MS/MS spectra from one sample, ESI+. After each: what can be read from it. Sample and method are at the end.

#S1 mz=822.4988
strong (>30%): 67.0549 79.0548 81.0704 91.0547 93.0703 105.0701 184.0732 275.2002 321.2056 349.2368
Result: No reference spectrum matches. No formula scored well. By mass alone: 105.0701 C8H9+, 93.0703 C7H9+, 91.0547 C7H7+, 81.0704 C6H9+, 79.0548 C6H7+, 67.0549 C5H7+. Possible markers: 91.0547 (benzyl or tropylium). Retention 865 s.

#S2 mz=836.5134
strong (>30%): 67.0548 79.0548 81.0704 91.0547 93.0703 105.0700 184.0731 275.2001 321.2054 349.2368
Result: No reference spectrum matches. No formula scored well. By mass alone: 105.0700 C8H9+, 93.0703 C7H9+, 91.0547 C7H7+, 81.0704 C6H9+, 79.0548 C6H7+, 67.0548 C5H7+. Possible markers: 91.0547 (benzyl or tropylium). Retention 866 s.

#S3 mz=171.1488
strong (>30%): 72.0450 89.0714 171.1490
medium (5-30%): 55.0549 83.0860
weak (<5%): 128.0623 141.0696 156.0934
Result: Ion C9H19N2O+, likely [M+H]+ of C9H18N2O; structure open. Retention 867 s.
Chance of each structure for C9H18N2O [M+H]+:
3-Cyclohexyl-1,1-dimethylurea, CN(C)C(=O)NC1CCCCC1 0.28
something else 0.72
Peaks:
55.0549: C4H7+ (loss of C5H12N2O)
72.0450: C3H6NO+ (loss of C6H13N)
83.0860: C6H11+ (loss of C3H8N2O)
89.0714: C3H9N2O+ (loss of C6H10)
171.1490: C9H19N2O+ (precursor)

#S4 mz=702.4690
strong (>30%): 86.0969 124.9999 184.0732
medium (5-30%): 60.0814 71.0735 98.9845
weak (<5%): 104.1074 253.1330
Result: Tentative composition C37H69NO9P+. Retention 867 s.
Peaks:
60.0814: C3H10N+
86.0969: C5H12N+
98.9845: H4O4P+
124.9999: C2H6O4P+
184.0732: C5H15NO4P+

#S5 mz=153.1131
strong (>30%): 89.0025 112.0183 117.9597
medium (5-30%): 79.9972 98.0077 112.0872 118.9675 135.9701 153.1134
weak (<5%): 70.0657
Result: Tentative composition C7H13N4+. Much of the strong signal is not assigned to this ion. Retention 868 s.

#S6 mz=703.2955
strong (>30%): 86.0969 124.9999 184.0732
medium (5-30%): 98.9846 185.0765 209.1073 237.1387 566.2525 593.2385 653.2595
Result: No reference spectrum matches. No formula scored well. By mass alone: 86.0969 C5H12N+. Retention 869 s.

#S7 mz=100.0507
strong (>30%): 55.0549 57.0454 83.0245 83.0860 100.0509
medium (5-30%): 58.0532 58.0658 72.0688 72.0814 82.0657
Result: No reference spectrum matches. No formula scored well. Neutral losses: NH3 to 83.0245, HNCO to 57.0454. By mass alone: 83.0245 C3H3N2O+, 57.0454 C2H5N2+, 55.0549 C4H7+. Retention 871 s.

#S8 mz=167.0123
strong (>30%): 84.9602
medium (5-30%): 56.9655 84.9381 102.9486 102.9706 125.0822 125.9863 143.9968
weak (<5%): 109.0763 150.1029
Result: Reads as inorganic or metal-containing ion. This scan alone may not settle the call. Retention 871 s.

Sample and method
Sample origin: Arabidopsis thaliana
Instrument: Q Exactive
Extract: methanol-water (1:1)
Material: leaves
Treatment: wounding
Method: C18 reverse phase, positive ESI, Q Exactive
Time: 0 h after wounding
Setting: ambient light
Genotype: sulfotransferase 2a mutant
Study: Athaliana WT mutant 0-6h positive mode
Repository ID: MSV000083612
